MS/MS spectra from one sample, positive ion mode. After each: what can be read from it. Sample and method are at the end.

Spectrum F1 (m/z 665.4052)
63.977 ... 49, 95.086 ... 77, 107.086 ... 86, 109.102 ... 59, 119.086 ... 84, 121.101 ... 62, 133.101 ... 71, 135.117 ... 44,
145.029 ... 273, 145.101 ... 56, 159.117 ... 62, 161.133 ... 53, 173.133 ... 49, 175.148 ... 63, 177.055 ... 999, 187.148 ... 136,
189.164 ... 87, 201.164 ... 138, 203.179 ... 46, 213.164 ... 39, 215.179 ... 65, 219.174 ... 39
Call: Fragments with one fitting formula: 161.133 C12H17+, 159.117 C12H15+, 145.101 C11H13+, 133.101 C10H13+, 119.086 C9H11+, 109.102 C8H13+, 107.086 C8H11+, 95.086 C7H11+. Observed at 5.6 min.

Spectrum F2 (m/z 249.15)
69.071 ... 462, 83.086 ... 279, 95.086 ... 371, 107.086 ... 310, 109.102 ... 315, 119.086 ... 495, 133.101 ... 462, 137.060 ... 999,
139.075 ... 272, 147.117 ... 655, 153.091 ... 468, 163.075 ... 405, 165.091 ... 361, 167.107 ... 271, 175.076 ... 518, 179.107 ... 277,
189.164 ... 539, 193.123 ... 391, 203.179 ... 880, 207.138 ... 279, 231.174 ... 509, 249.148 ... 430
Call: Fragments with one fitting formula: 147.117 C11H15+, 133.101 C10H13+, 119.086 C9H11+, 109.102 C8H13+, 107.086 C8H11+, 95.086 C7H11+, 83.086 C6H11+, 69.071 C5H9+. Observed at 5.6 min.

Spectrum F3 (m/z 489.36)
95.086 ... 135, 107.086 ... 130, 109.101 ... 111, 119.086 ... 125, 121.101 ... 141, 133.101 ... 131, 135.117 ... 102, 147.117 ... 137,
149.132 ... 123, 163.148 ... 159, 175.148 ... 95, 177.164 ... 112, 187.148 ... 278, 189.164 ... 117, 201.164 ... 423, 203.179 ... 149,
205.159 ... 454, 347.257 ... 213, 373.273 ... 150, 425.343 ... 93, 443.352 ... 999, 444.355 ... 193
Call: Fragments with one fitting formula: 163.148 C12H19+, 149.132 C11H17+, 147.117 C11H15+, 135.117 C10H15+, 133.101 C10H13+, 119.086 C9H11+, 109.101 C8H13+, 107.086 C8H11+, 95.086 C7H11+. Observed at 5.6 min.

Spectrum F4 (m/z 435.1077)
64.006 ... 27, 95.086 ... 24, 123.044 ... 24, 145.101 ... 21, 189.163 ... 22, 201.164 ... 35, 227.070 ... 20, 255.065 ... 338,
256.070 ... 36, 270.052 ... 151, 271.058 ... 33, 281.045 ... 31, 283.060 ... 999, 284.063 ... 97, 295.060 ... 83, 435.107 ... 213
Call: No annotation. Observed at 5.8 min.

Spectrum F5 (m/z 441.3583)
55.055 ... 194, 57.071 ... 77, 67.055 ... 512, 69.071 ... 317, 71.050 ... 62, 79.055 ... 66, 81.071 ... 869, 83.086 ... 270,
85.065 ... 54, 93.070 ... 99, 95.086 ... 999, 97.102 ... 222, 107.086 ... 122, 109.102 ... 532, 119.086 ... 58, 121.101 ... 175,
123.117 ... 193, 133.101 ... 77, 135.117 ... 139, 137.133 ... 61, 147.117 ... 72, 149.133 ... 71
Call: Fragments with one fitting formula: 149.133 C11H17+, 147.117 C11H15+, 137.133 C10H17+, 135.117 C10H15+, 133.101 C10H13+, 123.117 C9H15+, 119.086 C9H11+, 109.102 C8H13+, 107.086 C8H11+, 97.102 C7H13+, 95.086 C7H11+, 93.070 C7H9+, 85.065 C5H9O+, 83.086 C6H11+, 81.071 C6H9+, 79.055 C6H7+, 71.050 C4H7O+, 69.071 C5H9+, 67.055 C5H7+. Observed at 5.9 min.

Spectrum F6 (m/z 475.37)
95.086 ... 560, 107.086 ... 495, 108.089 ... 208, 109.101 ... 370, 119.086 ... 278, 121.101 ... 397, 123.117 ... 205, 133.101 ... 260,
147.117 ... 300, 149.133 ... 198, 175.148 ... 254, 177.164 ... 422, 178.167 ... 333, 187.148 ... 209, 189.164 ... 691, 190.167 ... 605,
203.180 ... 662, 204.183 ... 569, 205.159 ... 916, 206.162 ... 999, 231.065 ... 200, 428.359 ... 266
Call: Fragments with one fitting formula: 149.133 C11H17+, 147.117 C11H15+, 133.101 C10H13+, 123.117 C9H15+, 119.086 C9H11+, 109.101 C8H13+, 107.086 C8H11+, 95.086 C7H11+. Observed at 5.9 min.

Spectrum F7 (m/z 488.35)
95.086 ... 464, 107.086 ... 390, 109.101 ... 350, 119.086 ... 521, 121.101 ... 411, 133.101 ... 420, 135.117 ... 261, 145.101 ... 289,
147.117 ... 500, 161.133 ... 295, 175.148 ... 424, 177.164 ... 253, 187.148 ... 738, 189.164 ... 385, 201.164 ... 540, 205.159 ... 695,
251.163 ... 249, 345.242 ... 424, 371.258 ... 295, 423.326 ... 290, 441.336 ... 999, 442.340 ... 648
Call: Fragments with one fitting formula: 161.133 C12H17+, 147.117 C11H15+, 145.101 C11H13+, 135.117 C10H15+, 133.101 C10H13+, 119.086 C9H11+, 109.101 C8H13+, 107.086 C8H11+, 95.086 C7H11+. Observed at 5.6 min.

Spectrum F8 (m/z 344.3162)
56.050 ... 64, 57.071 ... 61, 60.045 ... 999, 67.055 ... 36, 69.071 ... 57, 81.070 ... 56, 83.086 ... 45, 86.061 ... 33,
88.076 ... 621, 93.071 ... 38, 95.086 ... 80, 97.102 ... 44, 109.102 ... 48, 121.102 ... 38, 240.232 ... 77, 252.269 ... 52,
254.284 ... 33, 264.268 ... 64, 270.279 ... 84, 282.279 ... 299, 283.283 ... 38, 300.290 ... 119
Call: Fragments with one fitting formula: 95.086 C7H11+, 88.076 C4H10NO+, 81.070 C6H9+, 69.071 C5H9+, 56.050 C3H6N+. Observed at 5.6 min.

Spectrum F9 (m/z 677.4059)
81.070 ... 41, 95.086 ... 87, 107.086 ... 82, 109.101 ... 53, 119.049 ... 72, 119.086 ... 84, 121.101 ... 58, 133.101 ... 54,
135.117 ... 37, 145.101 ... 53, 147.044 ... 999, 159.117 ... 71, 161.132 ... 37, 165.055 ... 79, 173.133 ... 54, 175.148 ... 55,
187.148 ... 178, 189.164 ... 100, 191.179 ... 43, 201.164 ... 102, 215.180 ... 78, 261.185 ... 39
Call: Fragments with one fitting formula: 173.133 C13H17+, 159.117 C12H15+, 145.101 C11H13+, 133.101 C10H13+, 119.086 C9H11+, 109.101 C8H13+, 107.086 C8H11+, 95.086 C7H11+. Observed at 6.0 min.

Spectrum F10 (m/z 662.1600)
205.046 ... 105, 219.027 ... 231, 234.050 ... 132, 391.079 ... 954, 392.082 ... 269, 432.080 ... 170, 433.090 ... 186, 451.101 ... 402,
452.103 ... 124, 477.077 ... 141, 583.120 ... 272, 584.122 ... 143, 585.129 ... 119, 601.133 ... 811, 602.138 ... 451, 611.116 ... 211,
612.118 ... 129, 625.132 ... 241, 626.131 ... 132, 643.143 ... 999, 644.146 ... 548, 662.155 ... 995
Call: No annotation. Observed at 5.6 min.

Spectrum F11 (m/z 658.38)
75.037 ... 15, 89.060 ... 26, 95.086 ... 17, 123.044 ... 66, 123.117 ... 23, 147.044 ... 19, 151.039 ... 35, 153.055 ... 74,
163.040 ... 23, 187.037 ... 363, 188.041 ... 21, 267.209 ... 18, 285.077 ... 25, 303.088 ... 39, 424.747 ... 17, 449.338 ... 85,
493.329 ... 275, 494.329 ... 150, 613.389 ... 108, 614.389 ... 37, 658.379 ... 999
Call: Best ion formula, uncertain: C39H54NaO7+. What was isolated is the M+1 isotope of that ion. Observed at 5.5 min.

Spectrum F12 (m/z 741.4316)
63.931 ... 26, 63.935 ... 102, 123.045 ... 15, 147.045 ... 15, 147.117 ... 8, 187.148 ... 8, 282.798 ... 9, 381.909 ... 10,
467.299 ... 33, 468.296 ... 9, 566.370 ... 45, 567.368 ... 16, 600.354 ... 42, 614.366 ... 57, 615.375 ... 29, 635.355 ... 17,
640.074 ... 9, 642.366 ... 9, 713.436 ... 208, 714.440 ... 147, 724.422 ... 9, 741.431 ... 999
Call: Fragments with one fitting formula: 123.045 C7H7O2+. Observed at 5.5 min.

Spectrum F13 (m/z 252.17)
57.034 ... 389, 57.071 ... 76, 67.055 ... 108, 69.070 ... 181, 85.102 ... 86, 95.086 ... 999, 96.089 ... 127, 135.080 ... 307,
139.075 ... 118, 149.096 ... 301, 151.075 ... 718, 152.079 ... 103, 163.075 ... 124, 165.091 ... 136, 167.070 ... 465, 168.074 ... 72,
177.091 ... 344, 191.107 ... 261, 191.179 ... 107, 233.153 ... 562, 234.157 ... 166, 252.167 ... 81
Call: Fragments with one fitting formula: 149.096 C10H13O+, 135.080 C9H11O+, 95.086 C7H11+, 85.102 C6H13+, 69.070 C5H9+, 67.055 C5H7+, 57.071 C4H9+. Observed at 6.0 min.

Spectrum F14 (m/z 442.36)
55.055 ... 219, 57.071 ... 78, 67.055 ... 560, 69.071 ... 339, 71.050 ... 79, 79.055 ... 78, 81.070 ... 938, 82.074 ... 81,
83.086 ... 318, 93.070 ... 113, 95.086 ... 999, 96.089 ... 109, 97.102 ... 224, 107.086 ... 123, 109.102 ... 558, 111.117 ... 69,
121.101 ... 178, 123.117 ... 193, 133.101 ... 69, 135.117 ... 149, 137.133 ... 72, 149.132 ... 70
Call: Fragments with one fitting formula: 149.132 C11H17+, 137.133 C10H17+, 135.117 C10H15+, 133.101 C10H13+, 123.117 C9H15+, 111.117 C8H15+, 109.102 C8H13+, 107.086 C8H11+, 97.102 C7H13+, 95.086 C7H11+, 93.070 C7H9+, 83.086 C6H11+, 81.070 C6H9+, 79.055 C6H7+, 71.050 C4H7O+, 69.071 C5H9+, 67.055 C5H7+. Observed at 5.9 min.

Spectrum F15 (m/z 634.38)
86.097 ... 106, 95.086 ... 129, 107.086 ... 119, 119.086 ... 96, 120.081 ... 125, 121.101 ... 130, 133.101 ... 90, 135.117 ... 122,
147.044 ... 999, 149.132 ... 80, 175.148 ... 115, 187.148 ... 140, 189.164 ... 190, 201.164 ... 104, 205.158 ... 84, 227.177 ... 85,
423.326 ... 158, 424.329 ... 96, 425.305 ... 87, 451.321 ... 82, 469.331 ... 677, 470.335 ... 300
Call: Fragments with one fitting formula: 149.132 C11H17+, 135.117 C10H15+, 133.101 C10H13+, 120.081 C8H10N+, 119.086 C9H11+, 107.086 C8H11+, 95.086 C7H11+, 86.097 C5H12N+. Observed at 5.8 min.

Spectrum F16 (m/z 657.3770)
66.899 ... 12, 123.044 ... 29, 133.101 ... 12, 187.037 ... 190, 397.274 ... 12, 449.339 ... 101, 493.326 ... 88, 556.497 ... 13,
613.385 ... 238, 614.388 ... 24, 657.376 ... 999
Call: Fragments with one fitting formula: 133.101 C10H13+, 123.044 C7H7O2+. Observed at 5.5 min.

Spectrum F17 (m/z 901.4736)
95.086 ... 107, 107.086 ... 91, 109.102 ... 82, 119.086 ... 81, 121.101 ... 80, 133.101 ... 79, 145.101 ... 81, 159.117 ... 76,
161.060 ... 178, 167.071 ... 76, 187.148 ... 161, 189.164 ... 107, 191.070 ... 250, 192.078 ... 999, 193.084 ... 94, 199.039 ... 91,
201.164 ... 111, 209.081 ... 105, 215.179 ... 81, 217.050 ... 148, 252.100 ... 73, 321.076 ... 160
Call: Fragments with one fitting formula: 159.117 C12H15+, 145.101 C11H13+, 133.101 C10H13+, 119.086 C9H11+, 109.102 C8H13+, 107.086 C8H11+, 95.086 C7H11+. Observed at 6.1 min.

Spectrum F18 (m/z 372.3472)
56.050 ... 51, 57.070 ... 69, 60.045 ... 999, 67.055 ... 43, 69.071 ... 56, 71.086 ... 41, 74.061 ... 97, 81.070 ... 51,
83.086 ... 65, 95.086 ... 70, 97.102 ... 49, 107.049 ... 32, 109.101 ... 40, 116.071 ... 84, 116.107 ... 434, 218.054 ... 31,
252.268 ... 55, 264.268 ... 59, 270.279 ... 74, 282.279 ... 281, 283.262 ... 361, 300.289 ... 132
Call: Fragments with one fitting formula: 116.107 C6H14NO+, 116.071 C5H10NO2+, 95.086 C7H11+, 83.086 C6H11+, 81.070 C6H9+, 74.061 C3H8NO+, 69.071 C5H9+, 60.045 C2H6NO+, 57.070 C4H9+, 56.050 C3H6N+. Observed at 6.0 min.

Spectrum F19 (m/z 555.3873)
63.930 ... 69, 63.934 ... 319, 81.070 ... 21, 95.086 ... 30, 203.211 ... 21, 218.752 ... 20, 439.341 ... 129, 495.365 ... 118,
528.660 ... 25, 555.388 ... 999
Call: Fragments with one fitting formula: 95.086 C7H11+, 81.070 C6H9+. Observed at 5.6 min.

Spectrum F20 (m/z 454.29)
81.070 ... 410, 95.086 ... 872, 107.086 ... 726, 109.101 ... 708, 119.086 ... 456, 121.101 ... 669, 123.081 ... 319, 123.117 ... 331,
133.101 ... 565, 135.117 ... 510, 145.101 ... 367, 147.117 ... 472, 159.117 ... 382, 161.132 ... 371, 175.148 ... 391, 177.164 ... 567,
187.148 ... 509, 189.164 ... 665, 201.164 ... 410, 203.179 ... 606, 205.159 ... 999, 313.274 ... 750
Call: Fragments with one fitting formula: 161.132 C12H17+, 159.117 C12H15+, 147.117 C11H15+, 145.101 C11H13+, 135.117 C10H15+, 133.101 C10H13+, 123.117 C9H15+, 123.081 C8H11O+, 119.086 C9H11+, 109.101 C8H13+, 107.086 C8H11+, 95.086 C7H11+, 81.070 C6H9+. Observed at 6.0 min.

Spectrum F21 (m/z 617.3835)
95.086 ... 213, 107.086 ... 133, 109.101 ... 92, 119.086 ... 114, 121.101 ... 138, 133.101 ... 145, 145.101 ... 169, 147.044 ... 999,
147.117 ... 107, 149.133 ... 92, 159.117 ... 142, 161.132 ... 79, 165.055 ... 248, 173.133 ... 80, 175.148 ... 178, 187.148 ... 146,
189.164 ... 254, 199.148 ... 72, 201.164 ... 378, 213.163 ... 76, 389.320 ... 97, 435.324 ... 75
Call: Fragments with one fitting formula: 173.133 C13H17+, 161.132 C12H17+, 159.117 C12H15+, 149.133 C11H17+, 147.117 C11H15+, 145.101 C11H13+, 133.101 C10H13+, 119.086 C9H11+, 109.101 C8H13+, 107.086 C8H11+, 95.086 C7H11+. Observed at 5.7 min.

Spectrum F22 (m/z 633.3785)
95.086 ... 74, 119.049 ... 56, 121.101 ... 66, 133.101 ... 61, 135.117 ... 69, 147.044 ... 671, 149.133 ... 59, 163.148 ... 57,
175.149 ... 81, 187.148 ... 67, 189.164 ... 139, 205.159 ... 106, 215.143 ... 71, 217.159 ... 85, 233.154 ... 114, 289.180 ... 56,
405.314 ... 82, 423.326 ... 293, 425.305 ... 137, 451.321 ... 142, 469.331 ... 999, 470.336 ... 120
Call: Fragments with one fitting formula: 163.148 C12H19+, 149.133 C11H17+, 135.117 C10H15+, 133.101 C10H13+, 95.086 C7H11+. Observed at 5.8 min.

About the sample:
Organism or sample type: Euphorbiaceae
Acquired on: Q-Exactive Plus
Preparation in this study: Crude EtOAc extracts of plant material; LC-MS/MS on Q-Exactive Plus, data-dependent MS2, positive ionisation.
Extract: ethyl acetate
Setting: New Caledonia
Method: Q-Exactive Plus, ddMS2, positive mode
Material: plant crude extract
Study: New Caledonian Euphorbiaceae part2
